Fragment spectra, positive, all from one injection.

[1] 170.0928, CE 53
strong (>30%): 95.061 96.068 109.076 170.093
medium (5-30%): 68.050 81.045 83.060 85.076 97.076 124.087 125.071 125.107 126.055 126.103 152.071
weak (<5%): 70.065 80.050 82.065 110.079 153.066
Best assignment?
Tentatively 3-methylhistidine, Cn1cncc1CC(N)C(=O)O (C7H11N3O2, [M+H]+). Likely class: Carboxylic acids and derivatives. Estimated probability 0.56. Eluted at 749 s.
Chance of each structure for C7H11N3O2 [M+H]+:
- 3-methylhistidine, Cn1cncc1CC(N)C(=O)O, p=0.56
- 1-Methyl-L-histidine, Cn1cnc(CC(N)C(=O)O)c1, p=0.19
- not listed, p=0.25
Annotated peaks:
- 68.050 = C4H6N+
- 80.050 = C5H6N+ (C2H6N2O2 lost)
- 81.045 = C4H5N2+ (C3H7NO2 lost)
- 83.060 = C4H7N2+ (C3H5NO2 lost)
- 85.076 = C4H9N2+ (C3H3NO2 lost)
- 95.061 = C5H7N2+ (C2H5NO2 lost)
- 97.076 = C5H9N2+ (C2H3NO2 lost)
- 109.076 = C6H9N2+ (CH3NO2 lost)
- 124.087 = C6H10N3+ (CH2O2 lost)
- 125.071 = C6H9N2O+ (CH3NO lost)
- 126.055 = C6H8NO2+ (CH4N2 lost)
- 126.103 = C6H12N3+ (CO2 lost)
- 153.066 = C7H9N2O2+ (NH3 lost)
- 170.093 = C7H12N3O2+ (precursor)

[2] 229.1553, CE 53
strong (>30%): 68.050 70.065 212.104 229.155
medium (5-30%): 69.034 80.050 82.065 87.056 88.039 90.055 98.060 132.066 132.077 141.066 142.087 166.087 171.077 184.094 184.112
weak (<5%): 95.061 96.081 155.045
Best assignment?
Best ion formula, uncertain: C11H21N2O3+. The call may need more than this one scan. Estimated probability 0.83. Eluted at 750 s.
Chance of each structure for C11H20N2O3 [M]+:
- Tmap, CC(C(=O)N1CCCC1C(=O)[O-])[N+](C)(C)C, p=0.30
- not listed, p=0.70
Annotated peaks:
- 68.050 = C4H6N+
- 69.034 = C4H5O+
- 70.065 = C4H8N+
- 80.050 = C5H6N+
- 82.065 = C5H8N+
- 87.056 = C3H7N2O+
- 88.039 = C3H6NO2+
- 90.055 = C3H8NO2+
- 95.061 = C5H7N2+
- 96.081 = C6H10N+
- 98.060 = C5H8NO+
- 132.066 = C5H10NO3+ (C6H11N lost)
- 141.066 = C6H9N2O2+ (C5H12O lost)
- 142.087 = C7H12NO2+ (C4H9NO lost)
- 166.087 = C9H12NO2+ (C2H9NO lost)
- 171.077 = C7H11N2O3+ (C4H10 lost)
- 229.155 = C11H21N2O3+ (precursor)

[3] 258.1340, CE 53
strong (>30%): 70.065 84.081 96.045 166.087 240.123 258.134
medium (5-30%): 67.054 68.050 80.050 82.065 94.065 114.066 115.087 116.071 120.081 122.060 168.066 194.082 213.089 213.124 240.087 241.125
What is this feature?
Best ion formula, uncertain: C12H20NO5+. Estimated probability 0.83. The spectrum may be mixed. Eluted at 750 s.
Chance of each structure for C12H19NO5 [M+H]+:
- COC(=O)CCC(C=O)C1CCCN1C(=O)OC, p=0.10
- CCC(=O)NC1C=CC(CC(=O)OC)OC1CO, p=0.05
- not listed, p=0.85
Annotated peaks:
- 67.054 = C5H7+
- 68.050 = C4H6N+
- 70.065 = C4H8N+
- 80.050 = C5H6N+
- 82.065 = C5H8N+
- 84.081 = C5H10N+
- 94.065 = C6H8N+
- 96.045 = C5H6NO+
- 116.071 = C5H10NO2+
- 120.081 = C8H10N+
- 122.060 = C7H8NO+
- 166.087 = C9H12NO2+ (C3H8O3 lost)
- 168.066 = C8H10NO3+ (C4H10O2 lost)
- 194.082 = C10H12NO3+ (C2H8O2 lost)
- 240.123 = C12H18NO4+ (H2O lost)
- 258.134 = C12H20NO5+ (precursor)

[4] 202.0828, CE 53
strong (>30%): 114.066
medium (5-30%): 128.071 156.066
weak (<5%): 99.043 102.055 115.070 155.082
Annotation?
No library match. Formula candidates: C7H12N3O4+, score 0.87. If right, neutral C7H11N3O4, [M+H]+. Assuming C7H12N3O4+: fragment formulas: 128.071 C6H10NO2+, 114.066 C4H8N3O+, 102.055 C4H8NO2+. Eluted at 750 s.

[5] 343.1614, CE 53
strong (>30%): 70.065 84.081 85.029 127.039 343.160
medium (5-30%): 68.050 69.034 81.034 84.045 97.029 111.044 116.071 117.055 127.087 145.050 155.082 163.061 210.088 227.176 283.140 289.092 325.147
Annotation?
Best ion formula, uncertain: C14H23N4O6+. This ion alone may not settle the call. Estimated probability 0.78. Eluted at 751 s.
Annotated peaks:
- 68.050 = C4H6N+
- 69.034 = C4H5O+
- 70.065 = C4H8N+
- 81.034 = C5H5O+
- 84.045 = C4H6NO+
- 84.081 = C5H10N+
- 85.029 = C4H5O2+
- 97.029 = C5H5O2+
- 111.044 = C6H7O2+
- 116.071 = C5H10NO2+
- 117.055 = C5H9O3+
- 127.039 = C6H7O3+
- 127.087 = C6H11N2O+
- 145.050 = C6H9O4+
- 155.082 = C7H11N2O2+
- 210.088 = C9H12N3O3+
- 227.176 = C12H23N2O2+
- 283.140 = C12H19N4O4+ (C2H4O2 lost)
- 343.160 = C14H23N4O6+ (precursor)

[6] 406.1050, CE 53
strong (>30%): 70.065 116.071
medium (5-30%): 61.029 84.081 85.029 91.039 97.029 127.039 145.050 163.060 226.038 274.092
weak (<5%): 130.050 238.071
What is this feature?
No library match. Formula candidates: C16H19F3N3O4S+, score 0.79; C16H21N3NaO6S+, score 0.21. If right, neutral C16H18F3N3O4S, [M+H]+. Assuming C16H19F3N3O4S+: assigned ions: 145.050 C6H9O4+, 130.050 C5H8NO3+, 116.071 C5H10NO2+, 97.029 C5H5O2+, 91.039 C3H7O3+, 85.029 C4H5O2+, 84.081 C5H10N+, 70.065 C4H8N+, 61.029 C2H5O2+. Eluted at 752 s.

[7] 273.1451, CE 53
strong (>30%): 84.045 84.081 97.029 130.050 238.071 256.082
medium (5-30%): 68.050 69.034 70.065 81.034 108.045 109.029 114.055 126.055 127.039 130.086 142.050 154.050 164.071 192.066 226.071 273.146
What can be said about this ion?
Best ion formula, uncertain: C12H21N2O5+. The call may need more than this one scan. Estimated probability 0.83. Eluted at 754 s.
Chance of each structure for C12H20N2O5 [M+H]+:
- 4-[5-(3,4-dihydroxybutyl)pyrazin-2-yl]butane-1,2,3-triol, OCC(O)CCc1cnc(CC(O)C(O)CO)cn1, p=0.13
- not listed, p=0.87
Annotated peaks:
- 68.050 = C4H6N+
- 69.034 = C4H5O+
- 70.065 = C4H8N+
- 81.034 = C5H5O+
- 84.045 = C4H6NO+
- 84.081 = C5H10N+
- 97.029 = C5H5O2+
- 108.045 = C6H6NO+
- 109.029 = C6H5O2+
- 114.055 = C5H8NO2+
- 126.055 = C6H8NO2+
- 127.039 = C6H7O3+
- 130.050 = C5H8NO3+
- 130.086 = C6H12NO2+
- 142.050 = C6H8NO3+
- 154.050 = C7H8NO3+
- 164.071 = C9H10NO2+
- 192.066 = C10H10NO3+ (C2H11NO2 lost)
- 273.146 = C12H21N2O5+ (precursor)

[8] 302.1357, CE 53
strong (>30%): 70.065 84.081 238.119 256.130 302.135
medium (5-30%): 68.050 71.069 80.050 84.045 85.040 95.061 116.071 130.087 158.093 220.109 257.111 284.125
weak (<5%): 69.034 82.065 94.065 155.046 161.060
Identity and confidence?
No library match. Formula candidates: C12H20N3O6+, score 0.87. If right, neutral C12H19N3O6, [M+H]+. Assuming C12H20N3O6+: main product ions: 284.125 C12H18N3O5+, 256.130 C11H18N3O4+, 238.119 C11H16N3O3+, 220.109 C11H14N3O2+, 161.060 C10H9O2+, 158.093 C6H12N3O2+, 155.046 C6H7N2O3+, 130.087 C6H12NO2+, 116.071 C5H10NO2+, 95.061 C5H7N2+, 85.040 C3H5N2O+, 84.081 C5H10N+, 84.045 C4H6NO+, 82.065 C5H8N+, 80.050 C5H6N+, 70.065 C4H8N+, 68.050 C4H6N+. Mass differences fit H2O to 284.125, CH2O2 to 256.130, CH2O2 + H2O to 238.119. Eluted at 754 s.

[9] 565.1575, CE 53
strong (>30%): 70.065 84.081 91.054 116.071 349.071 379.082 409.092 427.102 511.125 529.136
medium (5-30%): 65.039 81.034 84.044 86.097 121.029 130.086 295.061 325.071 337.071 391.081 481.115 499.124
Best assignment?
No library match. Formula candidates: C27H25N4O10+, score 0.53. If right, neutral C27H24N4O10, [M+H]+. Assuming C27H25N4O10+: fragment formulas: 529.136 C27H21N4O8+, 511.125 C27H19N4O7+, 499.124 C26H19N4O7+, 427.102 C22H19O9+, 409.092 C22H17O8+, 391.081 C22H15O7+, 379.082 C21H15O7+, 349.071 C20H13O6+, 337.071 C19H13O6+, 295.061 C17H11O5+, 130.086 C6H12NO2+, 121.029 C7H5O2+, 116.071 C5H10NO2+, 91.054 C7H7+, 86.097 C5H12N+, 84.081 C5H10N+, 84.044 C4H6NO+, 81.034 C5H5O+, 70.065 C4H8N+, 65.039 C5H5+. Mass differences fit 2 H2O to 529.136, 3 H2O to 511.125. Eluted at 755 s.

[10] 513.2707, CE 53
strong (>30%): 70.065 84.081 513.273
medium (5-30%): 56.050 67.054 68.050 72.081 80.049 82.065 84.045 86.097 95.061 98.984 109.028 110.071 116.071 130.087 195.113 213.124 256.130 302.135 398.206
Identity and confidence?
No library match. Formula: undetermined. Low-mass fragments fit 130.087 C6H12NO2+, 116.071 C5H10NO2+, 110.071 C5H8N3+, 109.028 C6H5O2+, 95.061 C5H7N2+, 86.097 C5H12N+, 84.081 C5H10N+, 84.045 C4H6NO+, 82.065 C5H8N+, 80.049 C5H6N+, 72.081 C4H10N+, 70.065 C4H8N+, 68.050 C4H6N+, 67.054 C5H7+, 56.050 C3H6N+. Commonly read as 84.081 (lysine or pipecolate immonium), 70.065 (proline immonium), though other structures fit. Eluted at 756 s.

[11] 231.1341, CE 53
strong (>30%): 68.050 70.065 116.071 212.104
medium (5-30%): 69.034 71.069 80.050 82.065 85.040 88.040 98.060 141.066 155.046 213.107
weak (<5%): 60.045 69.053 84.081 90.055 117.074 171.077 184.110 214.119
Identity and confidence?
Best ion formula, uncertain: C10H19N2O4+. Estimated probability 0.59. The spectrum may be mixed. Eluted at 757 s.
Annotated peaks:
- 68.050 = C4H6N+
- 69.034 = C4H5O+
- 70.065 = C4H8N+
- 80.050 = C5H6N+
- 82.065 = C5H8N+
- 85.040 = C3H5N2O+
- 88.040 = C3H6NO2+
- 98.060 = C5H8NO+
- 116.071 = C5H10NO2+
- 141.066 = C6H9N2O2+ (C4H10O2 lost)

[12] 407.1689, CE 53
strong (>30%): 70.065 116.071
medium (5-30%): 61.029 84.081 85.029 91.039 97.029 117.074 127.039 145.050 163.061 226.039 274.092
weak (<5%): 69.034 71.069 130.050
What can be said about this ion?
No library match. Formula: undetermined. Low-mass fragments fit 163.061 C6H11O5+, 145.050 C6H9O4+, 127.039 C6H7O3+, 116.071 C5H10NO2+, 97.029 C5H5O2+, 91.039 C3H7O3+, 85.029 C4H5O2+, 84.081 C5H10N+, 70.065 C4H8N+, 61.029 C2H5O2+. Commonly read as 70.065 (proline immonium), though other structures fit. Eluted at 759 s.

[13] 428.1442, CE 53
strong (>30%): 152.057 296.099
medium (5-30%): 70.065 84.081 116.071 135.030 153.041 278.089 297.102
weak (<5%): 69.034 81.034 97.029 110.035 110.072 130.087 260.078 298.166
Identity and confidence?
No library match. Formula: undetermined. Low-mass fragments fit 135.030 C5H3N4O+, 116.071 C5H10NO2+, 84.081 C5H10N+, 70.065 C4H8N+. Commonly read as 84.081 (lysine or pipecolate immonium), 70.065 (proline immonium), though other structures fit. Eluted at 759 s.

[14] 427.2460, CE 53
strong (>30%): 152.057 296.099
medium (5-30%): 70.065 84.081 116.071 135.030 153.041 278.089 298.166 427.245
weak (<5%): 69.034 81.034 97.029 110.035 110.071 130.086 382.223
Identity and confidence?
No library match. Formula: undetermined. Low-mass fragments fit 135.030 C5H3N4O+, 116.071 C5H10NO2+, 84.081 C5H10N+, 70.065 C4H8N+. Commonly read as 84.081 (lysine or pipecolate immonium), 70.065 (proline immonium), though other structures fit. Eluted at 759 s.

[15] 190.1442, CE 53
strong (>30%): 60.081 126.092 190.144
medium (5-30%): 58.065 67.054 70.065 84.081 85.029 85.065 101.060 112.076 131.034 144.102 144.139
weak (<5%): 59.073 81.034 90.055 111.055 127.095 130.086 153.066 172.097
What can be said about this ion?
Ion C9H20NO3+, likely [M+H]+ of C9H19NO3; structure open. Estimated probability 0.84. The spectrum may be mixed. Eluted at 760 s.
Annotated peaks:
- 58.065 = C3H8N+
- 60.081 = C3H10N+
- 67.054 = C5H7+
- 70.065 = C4H8N+
- 81.034 = C5H5O+
- 84.081 = C5H10N+
- 85.029 = C4H5O2+
- 85.065 = C5H9O+
- 90.055 = C3H8NO2+
- 101.060 = C5H9O2+ (C4H11NO lost)
- 112.076 = C6H10NO+ (C3H10O2 lost)
- 126.092 = C7H12NO+ (C2H8O2 lost)
- 130.086 = C6H12NO2+ (C3H8O lost)
- 144.102 = C7H14NO2+ (C2H6O lost)
- 144.139 = C8H18NO+ (CH2O2 lost)
- 190.144 = C9H20NO3+ (precursor)

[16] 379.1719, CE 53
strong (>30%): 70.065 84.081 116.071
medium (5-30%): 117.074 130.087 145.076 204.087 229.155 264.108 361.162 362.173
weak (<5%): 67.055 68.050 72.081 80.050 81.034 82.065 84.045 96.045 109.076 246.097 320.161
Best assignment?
Best ion formula, uncertain: C15H27N2O9+. Estimated probability 0.59. Eluted at 762 s.
Annotated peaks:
- 67.055 = C5H7+
- 68.050 = C4H6N+
- 70.065 = C4H8N+
- 72.081 = C4H10N+
- 81.034 = C5H5O+
- 82.065 = C5H8N+
- 84.045 = C4H6NO+
- 84.081 = C5H10N+
- 109.076 = C6H9N2+
- 116.071 = C5H10NO2+
- 130.087 = C6H12NO2+
- 145.076 = C9H9N2+
- 204.087 = C8H14NO5+
- 229.155 = C11H21N2O3+
- 246.097 = C10H16NO6+
- 264.108 = C10H18NO7+
- 361.162 = C15H25N2O8+ (H2O lost)

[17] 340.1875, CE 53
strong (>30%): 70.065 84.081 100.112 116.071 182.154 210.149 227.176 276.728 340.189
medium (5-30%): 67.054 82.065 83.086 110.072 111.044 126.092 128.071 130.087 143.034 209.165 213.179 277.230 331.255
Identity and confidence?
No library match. Formula: undetermined. Low-mass fragments fit 143.034 C6H7O4+, 130.087 C6H12NO2+, 128.071 C6H10NO2+, 126.092 C7H12NO+, 116.071 C5H10NO2+, 111.044 C6H7O2+, 110.072 C5H8N3+, 100.112 C6H14N+, 84.081 C5H10N+, 83.086 C6H11+, 82.065 C5H8N+, 70.065 C4H8N+, 67.054 C5H7+. Commonly read as 84.081 (lysine or pipecolate immonium), 70.065 (proline immonium), though other structures fit. The spectrum may be mixed. Eluted at 762 s.

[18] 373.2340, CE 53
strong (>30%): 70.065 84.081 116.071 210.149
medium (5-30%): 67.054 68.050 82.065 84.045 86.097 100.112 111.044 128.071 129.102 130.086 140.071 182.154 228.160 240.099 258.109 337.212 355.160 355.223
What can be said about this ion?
Ion C18H33N2O6+, likely [M+H]+ of C18H32N2O6; structure open. Estimated probability 0.80. The spectrum may be mixed. Eluted at 765 s.
Chance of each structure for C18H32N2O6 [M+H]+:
- O=C(O)CCCCC(=O)NCCCCCCNC(=O)CCCCC(=O)O, p=0.26
- not listed, p=0.74
Annotated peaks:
- 67.054 = C5H7+
- 68.050 = C4H6N+
- 70.065 = C4H8N+
- 82.065 = C5H8N+
- 84.045 = C4H6NO+
- 84.081 = C5H10N+
- 86.097 = C5H12N+
- 100.112 = C6H14N+
- 111.044 = C6H7O2+
- 116.071 = C5H10NO2+
- 128.071 = C6H10NO2+
- 129.102 = C6H13N2O+
- 130.086 = C6H12NO2+
- 140.071 = C7H10NO2+
- 182.154 = C11H20NO+
- 210.149 = C12H20NO2+
- 228.160 = C12H22NO3+
- 240.099 = C12H16O5+•
- 337.212 = C18H29N2O4+ (2 H2O lost)
- 355.223 = C18H31N2O5+ (H2O lost)

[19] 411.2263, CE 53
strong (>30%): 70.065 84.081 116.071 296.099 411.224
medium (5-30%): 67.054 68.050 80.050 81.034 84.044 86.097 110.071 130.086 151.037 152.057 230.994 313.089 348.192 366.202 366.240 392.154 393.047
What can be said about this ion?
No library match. Formula: undetermined. Low-mass fragments fit 130.086 C6H12NO2+, 116.071 C5H10NO2+, 110.071 C5H8N3+, 86.097 C5H12N+, 84.081 C5H10N+, 84.044 C4H6NO+, 81.034 C5H5O+, 80.050 C5H6N+, 70.065 C4H8N+, 68.050 C4H6N+, 67.054 C5H7+. Commonly read as 84.081 (lysine or pipecolate immonium), 70.065 (proline immonium), though other structures fit. The spectrum may be mixed. Eluted at 766 s.

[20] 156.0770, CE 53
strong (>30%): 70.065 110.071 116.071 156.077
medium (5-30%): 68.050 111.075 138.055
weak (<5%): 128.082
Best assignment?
Tentatively histidine, NC(Cc1c[nH]cn1)C(=O)O (C6H9N3O2, [M+H]+). Likely class: Carboxylic acids and derivatives. Estimated probability 0.65. Eluted at 767 s.
Chance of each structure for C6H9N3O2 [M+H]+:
- histidine, NC(Cc1c[nH]cn1)C(=O)O, p=0.65
- not listed, p=0.35
Annotated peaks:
- 68.050 = C4H6N+ (C2H4N2O2 lost)
- 70.065 = C4H8N+ (C2H2N2O2 lost)
- 110.071 = C5H8N3+ (CH2O2 lost)
- 116.071 = C5H10NO2+ (CN2 lost)
- 156.077 = C6H10N3O2+ (precursor)

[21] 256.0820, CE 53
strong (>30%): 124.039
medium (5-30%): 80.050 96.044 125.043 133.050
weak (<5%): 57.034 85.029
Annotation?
Likely ribosylnicotinic acid, O=C([O-])c1ccc[n+](C2OC(CO)C(O)C2O)c1 (C11H14NO6, [M]+). Likely class: Organooxygen compounds. Estimated probability 0.82. Eluted at 768 s.
Chance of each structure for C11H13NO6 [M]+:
- ribosylnicotinic acid, O=C([O-])c1ccc[n+](C2OC(CO)C(O)C2O)c1, p=0.82
- not listed, p=0.18
Annotated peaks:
- 80.050 = C5H6N+
- 96.044 = C5H6NO+
- 124.039 = C6H6NO2+ from *[n+]1cccc(C(=O)[O-])c1
- 133.050 = C5H9O4+ from *C1OC(CO)C(O)C1O

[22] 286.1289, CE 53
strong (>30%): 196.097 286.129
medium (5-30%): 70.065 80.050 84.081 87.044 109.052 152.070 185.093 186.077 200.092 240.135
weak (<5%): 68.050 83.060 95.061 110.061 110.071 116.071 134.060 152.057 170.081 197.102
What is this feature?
Best ion formula, uncertain: C13H20NO6+. The call may need more than this one scan. Estimated probability 0.84. Eluted at 768 s.
Chance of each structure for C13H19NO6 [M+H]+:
- OCC1OC(OCCc2ccccn2)C(O)C(O)C1O (in silico), p=0.14
- not listed, p=0.86
Annotated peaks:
- 68.050 = C4H6N+
- 70.065 = C4H8N+
- 80.050 = C5H6N+
- 84.081 = C5H10N+
- 87.044 = C4H7O2+
- 109.052 = C6H7NO+•
- 110.061 = C6H8NO+
- 116.071 = C5H10NO2+
- 134.060 = C8H8NO+
- 152.070 = C8H10NO2+
- 170.081 = C8H12NO3+
- 186.077 = C8H12NO4+
- 196.097 = C10H14NO3+ (C3H6O3 lost)
- 200.092 = C9H14NO4+ (C4H6O2 lost)
- 286.129 = C13H20NO6+ (precursor)

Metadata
Species named by the depositors: Mus musculus
Acquired on: Thermo Q Exactive Orbitrap
Study design: Germ-free NOD mice were colonized with stool microbiota from human trial participants who did or did not respond to short-chain fatty acid biotherapy. Stool metabolomes of the pups were compared between mice receiving responder and non-responder microbiota.
Run details: material: Feces; chromatography: HILIC; Merck SeQuant ZIC-pHILIC (150 x 2.1mm,5um)
Data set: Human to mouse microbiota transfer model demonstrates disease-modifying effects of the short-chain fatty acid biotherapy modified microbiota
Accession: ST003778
